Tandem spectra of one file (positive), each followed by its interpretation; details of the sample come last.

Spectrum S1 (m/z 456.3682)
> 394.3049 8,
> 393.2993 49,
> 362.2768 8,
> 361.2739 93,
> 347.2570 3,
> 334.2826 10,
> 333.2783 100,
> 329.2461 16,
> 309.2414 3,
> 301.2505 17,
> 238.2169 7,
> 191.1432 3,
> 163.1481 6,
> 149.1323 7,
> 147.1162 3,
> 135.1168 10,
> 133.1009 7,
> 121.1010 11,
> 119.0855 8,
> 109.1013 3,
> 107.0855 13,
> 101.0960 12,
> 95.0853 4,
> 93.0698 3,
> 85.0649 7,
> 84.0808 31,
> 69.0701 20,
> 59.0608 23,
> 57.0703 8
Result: Tentative composition C26H50NO5+. Another ion of the same compound would help confirm this. (p = 0.60). tR 4.9 min.
Peaks:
  m/z 393.2993 C24H41O4+ (C2H9NO lost)
  m/z 361.2739 C23H37O3+ (C3H13NO2 lost)
  m/z 238.2169 C15H28NO+
  m/z 163.1481 C12H19+
  m/z 149.1323 C11H17+
  m/z 135.1168 C10H15+
  m/z 133.1009 C10H13+
  m/z 121.1010 C9H13+
  m/z 119.0855 C9H11+
  m/z 107.0855 C8H11+
  m/z 101.0960 C6H13O+
  m/z 85.0649 C5H9O+
  m/z 84.0808 C5H10N+
  m/z 69.0701 C5H9+
  m/z 57.0703 C4H9+

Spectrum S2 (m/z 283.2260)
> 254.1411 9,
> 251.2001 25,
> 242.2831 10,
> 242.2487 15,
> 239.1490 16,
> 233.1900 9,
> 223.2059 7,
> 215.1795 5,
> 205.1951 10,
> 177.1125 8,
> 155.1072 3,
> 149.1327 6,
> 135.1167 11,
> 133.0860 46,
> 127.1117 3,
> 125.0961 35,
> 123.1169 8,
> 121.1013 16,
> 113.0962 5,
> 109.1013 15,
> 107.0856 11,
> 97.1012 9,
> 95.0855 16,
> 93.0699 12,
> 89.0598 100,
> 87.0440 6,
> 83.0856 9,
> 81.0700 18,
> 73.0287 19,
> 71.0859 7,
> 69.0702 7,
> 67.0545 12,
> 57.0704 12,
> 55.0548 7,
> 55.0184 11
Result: Tentatively the lipid FA 16:2;O methyl ester (C17H30O3, [M+H]+). (p = 0.56). tR 4.9 min.
Peaks:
  m/z 251.2001 C16H27O2+ (CH4O lost)
  m/z 233.1900 C16H25O+ (CH6O2 lost)
  m/z 223.2059 C15H27O+ (C2H4O2 lost)
  m/z 215.1795 C16H23+ (CH8O3 lost)
  m/z 205.1951 C15H25+ (C2H6O3 lost)
  m/z 149.1327 C11H17+
  m/z 135.1167 C10H15+
  m/z 125.0961 C8H13O+
  m/z 123.1169 C9H15+
  m/z 121.1013 C9H13+
  m/z 113.0962 C7H13O+
  m/z 109.1013 C8H13+
  m/z 107.0856 C8H11+
  m/z 97.1012 C7H13+
  m/z 95.0855 C7H11+
  m/z 93.0699 C7H9+
  m/z 87.0440 C4H7O2+
  m/z 83.0856 C6H11+
  m/z 81.0700 C6H9+
  m/z 73.0287 C3H5O2+
  m/z 71.0859 C5H11+
  m/z 69.0702 C5H9+
  m/z 67.0545 C5H7+
  m/z 57.0704 C4H9+
  m/z 55.0548 C4H7+
  m/z 55.0184 C3H3O+

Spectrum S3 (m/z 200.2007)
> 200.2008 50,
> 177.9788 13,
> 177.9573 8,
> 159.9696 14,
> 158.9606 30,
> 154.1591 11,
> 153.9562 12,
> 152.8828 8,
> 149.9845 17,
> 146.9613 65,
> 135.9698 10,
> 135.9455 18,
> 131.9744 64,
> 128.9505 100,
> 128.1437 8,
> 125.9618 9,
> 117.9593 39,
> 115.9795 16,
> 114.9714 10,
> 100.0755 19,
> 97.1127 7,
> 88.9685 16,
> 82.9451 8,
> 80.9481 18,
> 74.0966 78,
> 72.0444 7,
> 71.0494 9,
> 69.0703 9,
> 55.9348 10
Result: Tentative composition C12H26NO+. Much of the strong signal is not assigned to this ion. tR 4.9 min.

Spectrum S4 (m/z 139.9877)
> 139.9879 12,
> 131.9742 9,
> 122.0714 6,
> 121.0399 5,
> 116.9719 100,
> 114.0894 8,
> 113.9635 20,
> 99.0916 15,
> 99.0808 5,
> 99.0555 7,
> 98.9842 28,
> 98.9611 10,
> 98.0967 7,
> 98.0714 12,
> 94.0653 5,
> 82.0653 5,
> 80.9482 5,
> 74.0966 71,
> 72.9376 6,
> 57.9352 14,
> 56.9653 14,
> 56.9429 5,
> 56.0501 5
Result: Likely inorganic or metal-containing ion. This scan alone may not settle the call. (p = 0.78). tR 4.9 min.

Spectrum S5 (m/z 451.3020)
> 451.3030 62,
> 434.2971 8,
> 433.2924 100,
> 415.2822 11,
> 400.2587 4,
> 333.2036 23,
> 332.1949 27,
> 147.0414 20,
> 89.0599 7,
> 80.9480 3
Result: Ion C24H44NaO6+, likely [M+Na]+ of C24H44O6; structure open. (p = 0.81). tR 4.9 min.
Peaks:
  m/z 451.3030 C24H44NaO6+ precursor
  m/z 433.2924 C24H42NaO5+ (H2O lost)
  m/z 333.2036 C18H30NaO4+
  m/z 147.0414 C7H8NaO2+

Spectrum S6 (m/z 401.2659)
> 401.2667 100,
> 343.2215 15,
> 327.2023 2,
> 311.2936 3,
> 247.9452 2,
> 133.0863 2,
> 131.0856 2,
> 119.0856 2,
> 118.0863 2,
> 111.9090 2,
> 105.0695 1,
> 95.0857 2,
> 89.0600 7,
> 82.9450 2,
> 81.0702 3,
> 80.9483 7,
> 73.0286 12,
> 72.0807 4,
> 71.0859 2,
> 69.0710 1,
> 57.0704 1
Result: Tentative composition C25H37O4+. This scan alone may not settle the call. tR 5.0 min.

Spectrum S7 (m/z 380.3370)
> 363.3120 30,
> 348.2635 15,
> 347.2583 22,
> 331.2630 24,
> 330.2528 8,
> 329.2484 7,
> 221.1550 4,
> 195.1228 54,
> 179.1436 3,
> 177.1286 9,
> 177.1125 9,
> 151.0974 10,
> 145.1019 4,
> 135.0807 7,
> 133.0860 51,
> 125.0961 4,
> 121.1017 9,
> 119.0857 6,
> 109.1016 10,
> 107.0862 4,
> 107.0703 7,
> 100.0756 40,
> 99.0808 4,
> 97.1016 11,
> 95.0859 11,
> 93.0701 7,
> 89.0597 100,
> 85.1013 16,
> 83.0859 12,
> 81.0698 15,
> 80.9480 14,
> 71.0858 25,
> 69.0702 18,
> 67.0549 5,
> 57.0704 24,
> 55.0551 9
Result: Tentative composition C20H46NO5+. (p = 0.75). tR 5.0 min.
Peaks:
  m/z 363.3120 C20H43O5+ (NH3 lost)
  m/z 195.1228 C8H19O5+
  m/z 151.0974 C6H15O4+
  m/z 135.0807 C9H11O+
  m/z 125.0961 C8H13O+
  m/z 121.1017 C9H13+
  m/z 119.0857 C9H11+
  m/z 109.1016 C8H13+
  m/z 107.0862 C8H11+
  m/z 107.0703 C4H11O3+
  m/z 99.0808 C6H11O+
  m/z 97.1016 C7H13+
  m/z 95.0859 C7H11+
  m/z 93.0701 C7H9+
  m/z 85.1013 C6H13+
  m/z 83.0859 C6H11+
  m/z 81.0698 C6H9+
  m/z 71.0858 C5H11+
  m/z 69.0702 C5H9+
  m/z 67.0549 C5H7+
  m/z 57.0704 C4H9+
  m/z 55.0551 C4H7+

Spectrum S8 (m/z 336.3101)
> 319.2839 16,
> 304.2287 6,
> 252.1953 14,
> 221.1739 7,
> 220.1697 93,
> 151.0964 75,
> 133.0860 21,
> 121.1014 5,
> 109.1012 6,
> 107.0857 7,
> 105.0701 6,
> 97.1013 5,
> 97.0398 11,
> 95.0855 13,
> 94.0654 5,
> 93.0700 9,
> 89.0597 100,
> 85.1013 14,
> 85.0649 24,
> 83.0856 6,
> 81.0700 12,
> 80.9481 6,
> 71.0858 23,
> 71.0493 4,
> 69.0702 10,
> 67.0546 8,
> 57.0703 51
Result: [M+NH4]+ of C18H38O4; probably Triethylene Glycol Monododecyl Ether, CCCCCCCCCCCCOCCOCCOCCO or a near isomer. (p = 0.74). tR 5.0 min.
Ranked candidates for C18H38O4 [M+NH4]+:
  74% Triethylene Glycol Monododecyl Ether, CCCCCCCCCCCCOCCOCCOCCO
  3% 2-[2-[2-(10-methylundecoxy)ethoxy]ethoxy]ethanol, CC(C)CCCCCCCCCOCCOCCOCCO
  23% not listed
Peaks:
  m/z 319.2839 C18H39O4+ (NH3 lost)
  m/z 151.0964 C6H15O4+
  m/z 121.1014 C9H13+
  m/z 109.1012 C8H13+
  m/z 107.0857 C8H11+
  m/z 105.0701 C8H9+
  m/z 97.1013 C7H13+
  m/z 95.0855 C7H11+
  m/z 93.0700 C7H9+
  m/z 85.1013 C6H13+
  m/z 85.0649 C5H9O+
  m/z 83.0856 C6H11+
  m/z 81.0700 C6H9+
  m/z 71.0858 C5H11+
  m/z 71.0493 C4H7O+
  m/z 69.0702 C5H9+
  m/z 67.0546 C5H7+
  m/z 57.0703 C4H9+

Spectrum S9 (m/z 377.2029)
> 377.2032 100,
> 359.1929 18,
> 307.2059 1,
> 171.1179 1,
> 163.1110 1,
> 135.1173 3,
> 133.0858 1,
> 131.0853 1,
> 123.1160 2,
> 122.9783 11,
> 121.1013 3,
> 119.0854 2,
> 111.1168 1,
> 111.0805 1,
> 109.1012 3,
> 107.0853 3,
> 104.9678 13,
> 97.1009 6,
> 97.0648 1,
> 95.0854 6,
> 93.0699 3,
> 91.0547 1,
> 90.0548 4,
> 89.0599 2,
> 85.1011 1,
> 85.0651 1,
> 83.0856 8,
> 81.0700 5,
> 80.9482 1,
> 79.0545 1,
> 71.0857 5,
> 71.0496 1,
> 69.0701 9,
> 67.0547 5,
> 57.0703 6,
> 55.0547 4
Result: Losses from the precursor: H2O to 359.1929. Low-mass fragments fit 135.1173 C10H15+, 123.1160 C9H15+, 121.1013 C9H13+, 119.0854 C9H11+, 111.1168 C8H15+, 109.1012 C8H13+, 107.0853 C8H11+, 97.1009 C7H13+, 97.0648 C6H9O+, 95.0854 C7H11+, 93.0699 C7H9+, 90.0548 C3H8NO2+, 89.0599 C4H9O2+, 85.1011 C6H13+, 83.0856 C6H11+, 81.0700 C6H9+, 79.0545 C6H7+, 71.0857 C5H11+, 71.0496 C4H7O+, 69.0701 C5H9+, 67.0547 C5H7+, 57.0703 C4H9+, 55.0547 C4H7+. tR 5.0 min.

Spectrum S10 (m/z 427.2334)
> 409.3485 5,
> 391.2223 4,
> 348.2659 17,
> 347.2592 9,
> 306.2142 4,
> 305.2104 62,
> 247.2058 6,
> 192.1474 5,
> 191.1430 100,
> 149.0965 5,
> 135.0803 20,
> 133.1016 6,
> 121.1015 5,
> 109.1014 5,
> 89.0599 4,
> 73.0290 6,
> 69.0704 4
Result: Tentative formulas, best first: C22H35O8+ 0.11. Low-mass fragments fit 149.0965 C10H13O+, 133.1016 C10H13+, 109.1014 C8H13+, 73.0290 C3H5O2+. tR 5.0 min.

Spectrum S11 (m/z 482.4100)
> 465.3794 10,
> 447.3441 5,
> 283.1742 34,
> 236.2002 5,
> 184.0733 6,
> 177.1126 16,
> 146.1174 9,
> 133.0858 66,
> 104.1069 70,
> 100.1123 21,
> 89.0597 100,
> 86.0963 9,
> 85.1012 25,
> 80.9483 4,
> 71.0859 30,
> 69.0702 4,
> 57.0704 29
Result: Low-mass fragments fit 133.0858 C6H13O3+, 104.1069 C5H14NO+, 100.1123 C6H14N+, 89.0597 C4H9O2+, 86.0963 C5H12N+, 85.1012 C6H13+, 71.0859 C5H11+, 57.0704 C4H9+. Often a marker: 133.0858 (polyethylene glycol unit), 104.1069 (choline), 89.0597 (polyethylene glycol unit); isomers are possible. tR 5.0 min.

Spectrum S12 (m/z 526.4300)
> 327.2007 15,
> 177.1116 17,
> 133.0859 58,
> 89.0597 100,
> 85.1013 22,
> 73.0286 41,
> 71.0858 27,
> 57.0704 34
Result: Tentatively CCCCCCCCCCCCCOCCOCCOCCOCCOCCOCCOCCO or a related isomer (C27H56O8, [M+NH4]+). (p = 0.70). tR 5.0 min.
Ranked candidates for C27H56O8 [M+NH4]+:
  70% CCCCCCCCCCCCCOCCOCCOCCOCCOCCOCCOCCO
  4% CC(C)CCCCCCCCCCOCCOCCOCCOCCOCCOCCOCCO
  26% not listed
Peaks:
  m/z 327.2007 C14H31O8+
  m/z 85.1013 C6H13+
  m/z 73.0286 C3H5O2+
  m/z 71.0858 C5H11+
  m/z 57.0704 C4H9+

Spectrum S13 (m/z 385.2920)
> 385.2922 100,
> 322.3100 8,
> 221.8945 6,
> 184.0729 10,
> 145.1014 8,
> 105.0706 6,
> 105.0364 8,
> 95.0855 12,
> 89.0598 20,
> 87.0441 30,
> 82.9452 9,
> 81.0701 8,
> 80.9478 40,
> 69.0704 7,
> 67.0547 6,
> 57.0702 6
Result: Ion formula C20H42NaO5+; adduct and structure open. Another ion of the same compound would help confirm this. (p = 0.93). tR 5.0 min.
Peaks:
  m/z 385.2922 C20H42NaO5+ precursor
  m/z 145.1014 C11H13+
  m/z 105.0706 C8H9+
  m/z 95.0855 C7H11+
  m/z 87.0441 C4H7O2+
  m/z 81.0701 C6H9+
  m/z 69.0704 C5H9+
  m/z 67.0547 C5H7+
  m/z 57.0702 C4H9+

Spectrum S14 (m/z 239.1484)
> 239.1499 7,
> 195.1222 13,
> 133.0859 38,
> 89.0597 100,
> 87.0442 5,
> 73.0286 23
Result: [M+H]+ of C10H22O6; probably pentaethylene glycol, OCCOCCOCCOCCOCCO or a near isomer. (p = 0.82). tR 5.0 min.
Ranked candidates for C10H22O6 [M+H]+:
  44% pentaethylene glycol, OCCOCCOCCOCCOCCO
  56% not listed
Peaks:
  m/z 239.1499 C10H23O6+ precursor
  m/z 195.1222 C8H19O5+ (C2H4O lost)
  m/z 133.0859 C6H13O3+
  m/z 89.0597 C4H9O2+
  m/z 87.0442 C4H7O2+
  m/z 73.0286 C3H5O2+

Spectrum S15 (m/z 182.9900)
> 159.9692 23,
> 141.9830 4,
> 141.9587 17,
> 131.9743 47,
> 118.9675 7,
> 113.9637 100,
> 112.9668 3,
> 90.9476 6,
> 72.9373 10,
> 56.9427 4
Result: Likely inorganic or metal-containing ion. (p = 0.80). tR 5.0 min.

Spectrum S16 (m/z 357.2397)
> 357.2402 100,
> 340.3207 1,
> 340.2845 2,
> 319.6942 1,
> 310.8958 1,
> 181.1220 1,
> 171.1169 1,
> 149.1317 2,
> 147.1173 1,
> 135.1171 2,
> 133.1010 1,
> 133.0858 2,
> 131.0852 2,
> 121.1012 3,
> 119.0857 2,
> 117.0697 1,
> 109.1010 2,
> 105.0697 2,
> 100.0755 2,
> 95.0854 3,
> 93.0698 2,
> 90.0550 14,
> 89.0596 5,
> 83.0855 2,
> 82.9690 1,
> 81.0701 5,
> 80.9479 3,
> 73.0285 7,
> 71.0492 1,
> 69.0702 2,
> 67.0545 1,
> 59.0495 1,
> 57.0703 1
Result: Tentative composition C21H34NaO3+. (p = 0.57). tR 5.1 min.
Peaks:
  m/z 357.2402 C21H34NaO3+ precursor
  m/z 181.1220 C11H17O2+
  m/z 171.1169 C13H15+
  m/z 149.1317 C11H17+
  m/z 147.1173 C11H15+
  m/z 135.1171 C10H15+
  m/z 133.1010 C10H13+
  m/z 131.0852 C10H11+
  m/z 121.1012 C9H13+
  m/z 119.0857 C9H11+
  m/z 117.0697 C9H9+
  m/z 109.1010 C8H13+
  m/z 105.0697 C8H9+
  m/z 95.0854 C7H11+
  m/z 93.0698 C7H9+
  m/z 83.0855 C6H11+
  m/z 81.0701 C6H9+
  m/z 73.0285 C3H5O2+
  m/z 71.0492 C4H7O+
  m/z 69.0702 C5H9+
  m/z 67.0545 C5H7+
  m/z 59.0495 C3H7O+
  m/z 57.0703 C4H9+

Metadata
Source given for the study: environmental samples
Acquired on: Q Exactive
Preparation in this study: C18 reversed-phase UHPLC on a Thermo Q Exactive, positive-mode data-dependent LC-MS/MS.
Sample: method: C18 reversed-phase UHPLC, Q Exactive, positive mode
Study: EMP 500 Metabolomics
Repository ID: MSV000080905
